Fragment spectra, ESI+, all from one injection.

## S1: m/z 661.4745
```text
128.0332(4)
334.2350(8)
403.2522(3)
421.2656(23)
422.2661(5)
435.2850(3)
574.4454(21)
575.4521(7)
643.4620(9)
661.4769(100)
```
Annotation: C36H66N2NaO7+; most likely C36H66N2O7 as [M+Na]+. No structure assigned. Retention time: 8.9 min.

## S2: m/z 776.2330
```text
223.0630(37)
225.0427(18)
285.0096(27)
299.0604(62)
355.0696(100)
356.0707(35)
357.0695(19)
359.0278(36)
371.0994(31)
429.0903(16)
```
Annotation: Reads as siloxane background ion. (p = 0.95). Retention time: 9.0 min.

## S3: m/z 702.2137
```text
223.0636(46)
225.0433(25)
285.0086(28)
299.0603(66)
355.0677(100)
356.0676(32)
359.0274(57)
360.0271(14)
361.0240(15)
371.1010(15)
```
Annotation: Reads as siloxane background ion. (p = 0.95). Retention time: 8.6 min.

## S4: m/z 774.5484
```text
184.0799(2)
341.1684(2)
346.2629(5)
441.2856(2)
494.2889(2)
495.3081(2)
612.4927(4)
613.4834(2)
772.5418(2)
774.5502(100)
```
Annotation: Ion formula probably C43H77NNaO9+. This scan alone may not settle the call. Retention time: 8.8 min.

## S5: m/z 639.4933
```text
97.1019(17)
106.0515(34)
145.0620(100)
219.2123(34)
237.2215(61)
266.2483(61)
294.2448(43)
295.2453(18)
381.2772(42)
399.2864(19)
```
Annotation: Ion formula C36H67N2O7+; adduct and structure open. This scan alone may not settle the call. Retention time: 8.9 min.

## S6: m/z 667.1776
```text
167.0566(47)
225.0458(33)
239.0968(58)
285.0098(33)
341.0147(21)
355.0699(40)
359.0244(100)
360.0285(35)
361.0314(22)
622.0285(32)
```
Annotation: Reads as siloxane background ion. (p = 0.95). Retention time: 8.6 min.

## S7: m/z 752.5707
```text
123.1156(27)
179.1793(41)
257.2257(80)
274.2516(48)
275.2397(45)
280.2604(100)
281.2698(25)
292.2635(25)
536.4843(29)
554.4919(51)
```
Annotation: Ion formula probably C43H78NO9+. This scan alone may not settle the call. Retention time: 8.8 min.

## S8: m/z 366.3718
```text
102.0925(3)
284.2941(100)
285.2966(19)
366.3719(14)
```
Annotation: [M+H]+ of C24H47NO; probably N-cyclohexyloctadecanamide, CCCCCCCCCCCCCCCCCC(=O)NC1CCCCC1 or a near isomer. Likely class: Fatty Acyls. (p = 0.78). Retention time: 8.8 min.
Structure candidates for C24H47NO [M+H]+, most likely first: N-cyclohexyloctadecanamide, CCCCCCCCCCCCCCCCCC(=O)NC1CCCCC1: 0.78 | something else: 0.22
Peak formulas, by exact mass: 284.2941 C18H38NO+ (C6H10 lost) | 366.3719 precursor

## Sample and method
Organism listed for the study: Coral
Mass spectrometer: Q Exactive
Title: Coral Organelles
Tags: Coral, non-targted metabolomics
